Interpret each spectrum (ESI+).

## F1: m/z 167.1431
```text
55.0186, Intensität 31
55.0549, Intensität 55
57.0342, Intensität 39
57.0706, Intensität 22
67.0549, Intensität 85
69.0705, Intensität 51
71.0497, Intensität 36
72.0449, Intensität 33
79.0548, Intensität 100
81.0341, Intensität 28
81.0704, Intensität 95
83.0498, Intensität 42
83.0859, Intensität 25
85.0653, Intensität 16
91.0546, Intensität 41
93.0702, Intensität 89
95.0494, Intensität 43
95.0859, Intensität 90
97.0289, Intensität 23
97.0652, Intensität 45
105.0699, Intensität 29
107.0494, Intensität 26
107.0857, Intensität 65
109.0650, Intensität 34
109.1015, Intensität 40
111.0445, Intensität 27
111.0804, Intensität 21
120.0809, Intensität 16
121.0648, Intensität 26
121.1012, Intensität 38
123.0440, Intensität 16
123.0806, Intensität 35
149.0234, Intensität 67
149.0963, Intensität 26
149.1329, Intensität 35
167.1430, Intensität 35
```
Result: Neutral losses: H2O to 149.1329, C2H6O to 121.1012, C4H8 to 111.0804. Fragments with one fitting formula: 149.1329 C11H17+, 121.1012 C9H13+, 109.1015 C8H13+, 107.0857 C8H11+, 97.0652 C6H9O+, 95.0859 C7H11+, 95.0494 C6H7O+, 93.0702 C7H9+, 85.0653 C5H9O+, 83.0859 C6H11+, 83.0498 C5H7O+, 81.0704 C6H9+, 81.0341 C5H5O+, 79.0548 C6H7+, 71.0497 C4H7O+, 69.0705 C5H9+, 67.0549 C5H7+, 57.0706 C4H9+, 57.0342 C3H5O+, 55.0549 C4H7+, 55.0186 C3H3O+. Elutes at 0.2 min.

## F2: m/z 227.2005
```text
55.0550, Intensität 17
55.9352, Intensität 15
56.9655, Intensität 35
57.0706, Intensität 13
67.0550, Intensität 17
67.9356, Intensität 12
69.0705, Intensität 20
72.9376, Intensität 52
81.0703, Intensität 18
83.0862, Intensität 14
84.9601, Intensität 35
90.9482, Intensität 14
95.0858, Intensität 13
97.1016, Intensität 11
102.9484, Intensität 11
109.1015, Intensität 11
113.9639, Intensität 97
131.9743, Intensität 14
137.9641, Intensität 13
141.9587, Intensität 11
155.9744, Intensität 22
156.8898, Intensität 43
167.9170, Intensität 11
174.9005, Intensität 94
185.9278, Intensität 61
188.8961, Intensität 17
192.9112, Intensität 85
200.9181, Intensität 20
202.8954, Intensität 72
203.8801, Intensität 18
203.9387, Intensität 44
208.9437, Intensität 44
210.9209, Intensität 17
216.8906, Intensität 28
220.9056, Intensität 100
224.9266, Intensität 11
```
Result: Ion formula C14H27O2+; adduct and structure open. This scan alone may not settle the call. Some main peaks are unassigned, so the spectrum may be mixed. Elutes at 0.2 min.

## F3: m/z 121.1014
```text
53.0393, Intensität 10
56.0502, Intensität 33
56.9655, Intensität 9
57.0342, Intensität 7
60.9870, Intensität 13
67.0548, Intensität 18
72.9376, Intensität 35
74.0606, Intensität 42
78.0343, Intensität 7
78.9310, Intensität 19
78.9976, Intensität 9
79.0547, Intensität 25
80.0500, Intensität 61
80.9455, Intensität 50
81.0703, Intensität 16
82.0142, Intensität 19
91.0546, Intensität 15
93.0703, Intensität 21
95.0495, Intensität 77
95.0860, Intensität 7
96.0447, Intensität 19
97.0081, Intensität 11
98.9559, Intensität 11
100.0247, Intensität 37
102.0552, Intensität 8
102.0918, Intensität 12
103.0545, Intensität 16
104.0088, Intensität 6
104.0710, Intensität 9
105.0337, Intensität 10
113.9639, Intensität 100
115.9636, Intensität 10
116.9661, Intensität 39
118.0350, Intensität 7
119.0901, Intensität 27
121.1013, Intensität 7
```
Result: Ion formula C9H13+; adduct and structure open. This scan alone may not settle the call. Some main peaks are unassigned, so the spectrum may be mixed. Elutes at 0.2 min.

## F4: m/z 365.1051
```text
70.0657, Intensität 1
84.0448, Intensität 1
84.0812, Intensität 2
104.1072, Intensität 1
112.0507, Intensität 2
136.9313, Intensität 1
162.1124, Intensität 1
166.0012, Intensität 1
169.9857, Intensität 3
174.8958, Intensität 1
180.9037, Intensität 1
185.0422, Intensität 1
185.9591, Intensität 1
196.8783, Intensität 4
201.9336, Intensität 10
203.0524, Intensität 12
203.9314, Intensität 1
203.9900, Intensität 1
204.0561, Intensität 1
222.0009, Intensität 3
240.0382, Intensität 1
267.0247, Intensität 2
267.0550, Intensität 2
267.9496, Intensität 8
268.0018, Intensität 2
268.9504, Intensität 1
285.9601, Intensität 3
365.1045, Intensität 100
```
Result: Neutral losses: C6H10O5 to 203.0524. Fragments with one fitting formula: 112.0507 C4H6N3O+, 104.1072 C5H14NO+, 84.0812 C5H10N+, 84.0448 C4H6NO+, 70.0657 C4H8N+. Often a marker: 84.0812 (lysine or pipecolate immonium); isomers are possible. Elutes at 0.3 min.

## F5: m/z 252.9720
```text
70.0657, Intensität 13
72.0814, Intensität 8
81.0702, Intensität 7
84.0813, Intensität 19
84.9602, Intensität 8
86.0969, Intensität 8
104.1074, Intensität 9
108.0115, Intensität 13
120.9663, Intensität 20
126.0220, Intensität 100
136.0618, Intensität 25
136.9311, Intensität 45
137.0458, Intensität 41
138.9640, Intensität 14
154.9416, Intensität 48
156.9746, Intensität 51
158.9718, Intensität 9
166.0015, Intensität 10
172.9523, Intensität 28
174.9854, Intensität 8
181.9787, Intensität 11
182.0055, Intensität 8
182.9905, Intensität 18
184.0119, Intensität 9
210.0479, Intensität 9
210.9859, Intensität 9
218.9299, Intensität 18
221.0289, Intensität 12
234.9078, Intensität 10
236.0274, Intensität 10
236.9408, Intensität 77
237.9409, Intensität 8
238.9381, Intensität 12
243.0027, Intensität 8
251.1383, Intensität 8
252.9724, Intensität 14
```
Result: No annotation. Elutes at 0.4 min.

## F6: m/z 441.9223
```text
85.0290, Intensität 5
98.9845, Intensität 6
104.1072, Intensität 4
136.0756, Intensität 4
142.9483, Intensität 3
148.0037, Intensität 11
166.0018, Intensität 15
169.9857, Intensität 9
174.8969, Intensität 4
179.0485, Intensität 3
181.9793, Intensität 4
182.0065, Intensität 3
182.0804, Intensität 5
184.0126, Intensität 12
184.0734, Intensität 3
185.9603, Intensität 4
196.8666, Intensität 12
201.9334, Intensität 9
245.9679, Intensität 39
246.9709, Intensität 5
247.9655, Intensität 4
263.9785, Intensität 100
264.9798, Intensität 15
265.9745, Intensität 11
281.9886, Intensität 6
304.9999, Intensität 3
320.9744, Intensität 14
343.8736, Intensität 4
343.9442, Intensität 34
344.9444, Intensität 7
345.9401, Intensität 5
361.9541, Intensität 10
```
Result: Likely inorganic or metal-containing ion. Elutes at 0.4 min.

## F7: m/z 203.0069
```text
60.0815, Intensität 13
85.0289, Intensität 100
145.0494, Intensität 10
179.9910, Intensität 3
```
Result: Unassigned. Elutes at 0.4 min.

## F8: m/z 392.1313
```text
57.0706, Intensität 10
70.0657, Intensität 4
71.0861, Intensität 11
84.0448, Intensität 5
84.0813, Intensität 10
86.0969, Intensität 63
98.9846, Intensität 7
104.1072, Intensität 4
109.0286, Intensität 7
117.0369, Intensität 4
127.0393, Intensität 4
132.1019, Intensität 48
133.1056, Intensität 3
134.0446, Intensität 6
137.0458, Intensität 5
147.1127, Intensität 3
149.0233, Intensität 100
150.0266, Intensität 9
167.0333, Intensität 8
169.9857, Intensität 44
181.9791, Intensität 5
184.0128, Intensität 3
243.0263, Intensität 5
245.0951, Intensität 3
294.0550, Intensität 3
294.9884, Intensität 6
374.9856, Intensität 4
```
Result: Fragments with one fitting formula: 109.0286 C6H5O2+, 86.0969 C5H12N+, 84.0813 C5H10N+, 71.0861 C5H11+, 57.0706 C4H9+. Often a marker: 86.0969 (leucine or isoleucine immonium); isomers are possible. Elutes at 0.4 min.

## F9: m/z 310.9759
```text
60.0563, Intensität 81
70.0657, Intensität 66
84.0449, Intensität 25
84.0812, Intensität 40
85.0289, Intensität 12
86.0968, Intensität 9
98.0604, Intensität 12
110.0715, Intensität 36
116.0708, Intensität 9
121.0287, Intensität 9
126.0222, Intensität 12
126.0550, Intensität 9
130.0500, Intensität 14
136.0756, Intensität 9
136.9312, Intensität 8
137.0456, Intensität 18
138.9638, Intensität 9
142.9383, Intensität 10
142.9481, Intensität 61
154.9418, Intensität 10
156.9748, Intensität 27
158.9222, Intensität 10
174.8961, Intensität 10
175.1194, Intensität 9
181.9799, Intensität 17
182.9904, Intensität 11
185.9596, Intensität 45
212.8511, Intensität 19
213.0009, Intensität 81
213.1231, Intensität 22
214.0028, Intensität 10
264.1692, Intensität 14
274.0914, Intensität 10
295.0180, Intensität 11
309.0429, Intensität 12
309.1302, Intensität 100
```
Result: Neutral losses: H3PO4 to 213.0009. Fragments with one fitting formula: 110.0715 C5H8N3+, 98.0604 C5H8NO+, 86.0968 C5H12N+, 85.0289 C4H5O2+, 84.0812 C5H10N+, 84.0449 C4H6NO+, 70.0657 C4H8N+. Often a marker: 110.0715 (histidine immonium), 84.0812 (lysine or pipecolate immonium), 84.0449 (glutamate or glutamine fragment); isomers are possible. Elutes at 0.4 min.

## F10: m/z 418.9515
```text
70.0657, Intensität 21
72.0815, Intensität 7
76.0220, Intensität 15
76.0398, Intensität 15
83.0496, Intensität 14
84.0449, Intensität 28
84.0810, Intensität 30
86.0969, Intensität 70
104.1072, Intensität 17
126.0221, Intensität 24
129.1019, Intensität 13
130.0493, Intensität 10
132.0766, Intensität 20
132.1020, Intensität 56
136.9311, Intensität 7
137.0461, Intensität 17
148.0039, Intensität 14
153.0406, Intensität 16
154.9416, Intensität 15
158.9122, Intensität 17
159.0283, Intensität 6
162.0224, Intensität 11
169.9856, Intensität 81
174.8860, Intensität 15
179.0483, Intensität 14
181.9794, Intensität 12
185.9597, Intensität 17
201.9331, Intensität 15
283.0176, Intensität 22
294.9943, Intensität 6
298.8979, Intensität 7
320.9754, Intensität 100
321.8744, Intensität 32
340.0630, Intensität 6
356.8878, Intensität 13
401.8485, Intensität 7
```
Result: Neutral losses: H3PO4 to 320.9754. Fragments with one fitting formula: 137.0461 C5H5N4O+, 104.1072 C5H14NO+, 86.0969 C5H12N+, 84.0810 C5H10N+, 84.0449 C4H6NO+, 83.0496 C5H7O+, 76.0398 C2H6NO2+, 72.0815 C4H10N+, 70.0657 C4H8N+. Often a marker: 104.1072 (choline), 84.0810 (lysine or pipecolate immonium), 84.0449 (glutamate or glutamine fragment); isomers are possible. Elutes at 0.4 min.

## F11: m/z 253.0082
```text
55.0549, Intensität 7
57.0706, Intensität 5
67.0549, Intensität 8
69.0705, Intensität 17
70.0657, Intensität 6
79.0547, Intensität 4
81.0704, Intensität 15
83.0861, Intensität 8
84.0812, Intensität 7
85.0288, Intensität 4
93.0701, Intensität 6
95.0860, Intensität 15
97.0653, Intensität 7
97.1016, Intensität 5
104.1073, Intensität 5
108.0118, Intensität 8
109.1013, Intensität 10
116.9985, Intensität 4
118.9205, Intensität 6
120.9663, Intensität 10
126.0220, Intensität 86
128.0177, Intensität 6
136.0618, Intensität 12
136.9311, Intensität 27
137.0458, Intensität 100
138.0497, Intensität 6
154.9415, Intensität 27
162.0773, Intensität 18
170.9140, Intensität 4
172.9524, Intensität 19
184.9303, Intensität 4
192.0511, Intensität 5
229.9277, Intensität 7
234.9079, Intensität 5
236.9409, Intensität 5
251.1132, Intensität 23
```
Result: Unknown. Elutes at 0.6 min.

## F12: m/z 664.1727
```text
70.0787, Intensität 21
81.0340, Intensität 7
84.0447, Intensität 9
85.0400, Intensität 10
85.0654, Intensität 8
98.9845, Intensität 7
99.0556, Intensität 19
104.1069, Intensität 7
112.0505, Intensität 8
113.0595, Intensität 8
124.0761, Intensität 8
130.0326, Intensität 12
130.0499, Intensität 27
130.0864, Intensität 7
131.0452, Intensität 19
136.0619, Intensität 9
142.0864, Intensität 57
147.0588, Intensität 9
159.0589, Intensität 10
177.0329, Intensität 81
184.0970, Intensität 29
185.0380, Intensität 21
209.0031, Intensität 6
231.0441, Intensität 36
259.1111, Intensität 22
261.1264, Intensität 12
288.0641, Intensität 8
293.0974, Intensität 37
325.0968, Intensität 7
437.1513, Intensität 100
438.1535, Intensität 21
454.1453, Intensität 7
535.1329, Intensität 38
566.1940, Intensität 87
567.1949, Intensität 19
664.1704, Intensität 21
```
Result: Neutral losses: C5H7NO3 to 535.1329. Fragments with one fitting formula: 130.0499 C5H8NO3+, 124.0761 C7H10NO+, 112.0505 C4H6N3O+, 104.1069 C5H14NO+, 99.0556 C4H7N2O+, 85.0654 C5H9O+, 85.0400 C3H5N2O+, 84.0447 C4H6NO+, 81.0340 C5H5O+. Elutes at 0.7 min.

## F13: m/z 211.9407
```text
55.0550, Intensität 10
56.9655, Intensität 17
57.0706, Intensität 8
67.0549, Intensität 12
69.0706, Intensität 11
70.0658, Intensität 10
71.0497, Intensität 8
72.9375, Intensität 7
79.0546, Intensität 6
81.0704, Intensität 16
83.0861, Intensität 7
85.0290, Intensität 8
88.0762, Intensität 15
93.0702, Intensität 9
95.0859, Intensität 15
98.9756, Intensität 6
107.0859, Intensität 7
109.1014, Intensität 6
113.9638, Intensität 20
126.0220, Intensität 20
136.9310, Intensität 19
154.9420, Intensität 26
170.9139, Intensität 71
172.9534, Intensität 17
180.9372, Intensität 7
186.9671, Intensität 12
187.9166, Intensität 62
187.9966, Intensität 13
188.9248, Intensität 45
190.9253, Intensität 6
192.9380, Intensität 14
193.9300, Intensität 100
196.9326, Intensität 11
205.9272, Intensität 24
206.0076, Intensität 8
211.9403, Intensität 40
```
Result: Neutral losses: H2O to 193.9300, H3PO4 to 113.9638. Elutes at 0.8 min.

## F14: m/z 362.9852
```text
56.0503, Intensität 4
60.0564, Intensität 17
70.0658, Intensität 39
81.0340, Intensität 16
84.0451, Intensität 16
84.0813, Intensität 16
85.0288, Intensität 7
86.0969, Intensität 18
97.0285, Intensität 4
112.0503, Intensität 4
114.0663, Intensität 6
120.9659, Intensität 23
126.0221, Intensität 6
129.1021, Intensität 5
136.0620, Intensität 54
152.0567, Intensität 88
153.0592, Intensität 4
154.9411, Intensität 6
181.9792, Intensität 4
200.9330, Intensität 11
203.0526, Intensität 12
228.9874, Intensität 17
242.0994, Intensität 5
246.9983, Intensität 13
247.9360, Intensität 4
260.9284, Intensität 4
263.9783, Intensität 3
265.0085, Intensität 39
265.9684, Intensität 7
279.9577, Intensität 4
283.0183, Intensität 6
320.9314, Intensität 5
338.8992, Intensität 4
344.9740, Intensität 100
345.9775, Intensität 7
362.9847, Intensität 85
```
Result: Neutral losses: H3PO4 to 265.0085, C6H10O5 to 200.9330. Fragments with one fitting formula: 114.0663 C4H8N3O+, 86.0969 C5H12N+, 85.0288 C4H5O2+, 84.0813 C5H10N+, 84.0451 C4H6NO+, 81.0340 C5H5O+, 70.0658 C4H8N+. Often a marker: 86.0969 (leucine or isoleucine immonium), 84.0813 (lysine or pipecolate immonium), 84.0451 (glutamate or glutamine fragment); isomers are possible. Elutes at 0.8 min.

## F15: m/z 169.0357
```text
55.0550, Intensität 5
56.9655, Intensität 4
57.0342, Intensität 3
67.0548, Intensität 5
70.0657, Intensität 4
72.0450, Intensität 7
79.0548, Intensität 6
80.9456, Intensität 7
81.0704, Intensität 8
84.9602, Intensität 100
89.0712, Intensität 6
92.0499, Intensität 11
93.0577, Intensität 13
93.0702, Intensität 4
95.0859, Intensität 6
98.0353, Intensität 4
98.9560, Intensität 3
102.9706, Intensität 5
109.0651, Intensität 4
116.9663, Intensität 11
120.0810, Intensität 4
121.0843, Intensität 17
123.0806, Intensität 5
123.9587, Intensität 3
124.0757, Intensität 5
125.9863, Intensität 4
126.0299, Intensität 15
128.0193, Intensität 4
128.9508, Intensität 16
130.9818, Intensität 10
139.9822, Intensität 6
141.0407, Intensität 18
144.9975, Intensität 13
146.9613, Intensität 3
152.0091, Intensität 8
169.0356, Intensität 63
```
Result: Ion formula C5H5N4O3+; adduct and structure open. Some main peaks are unassigned, so the spectrum may be mixed. Elutes at 0.9 min.

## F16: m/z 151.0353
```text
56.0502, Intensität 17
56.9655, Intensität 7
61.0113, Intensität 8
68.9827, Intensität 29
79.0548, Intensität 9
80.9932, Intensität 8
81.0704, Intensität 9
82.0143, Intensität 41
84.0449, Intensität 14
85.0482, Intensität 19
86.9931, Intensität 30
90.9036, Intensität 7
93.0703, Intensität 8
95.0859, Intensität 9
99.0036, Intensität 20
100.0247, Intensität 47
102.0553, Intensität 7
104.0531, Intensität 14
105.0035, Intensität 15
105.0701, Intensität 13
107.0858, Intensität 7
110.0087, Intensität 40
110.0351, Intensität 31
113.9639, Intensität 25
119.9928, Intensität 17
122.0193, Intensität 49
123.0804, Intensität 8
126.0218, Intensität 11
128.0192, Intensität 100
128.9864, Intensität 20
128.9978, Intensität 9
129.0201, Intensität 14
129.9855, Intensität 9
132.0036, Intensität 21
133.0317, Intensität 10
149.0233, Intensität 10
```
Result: Neutral losses: CH5N to 119.9928. Fragments with one fitting formula: 84.0449 C4H6NO+, 79.0548 C6H7+. Elutes at 1.0 min.

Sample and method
Source: Mus musculus
Mass spectrometer: Q Exactive
Preparation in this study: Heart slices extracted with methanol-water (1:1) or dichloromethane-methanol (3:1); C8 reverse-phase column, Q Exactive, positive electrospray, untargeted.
Method: C8 column, positive mode, Q Exactive
Extract: methanol-water (1:1)
Latitude and longitude as deposited: 35.19 N, 97.44 W
Material: heart slices
Dataset: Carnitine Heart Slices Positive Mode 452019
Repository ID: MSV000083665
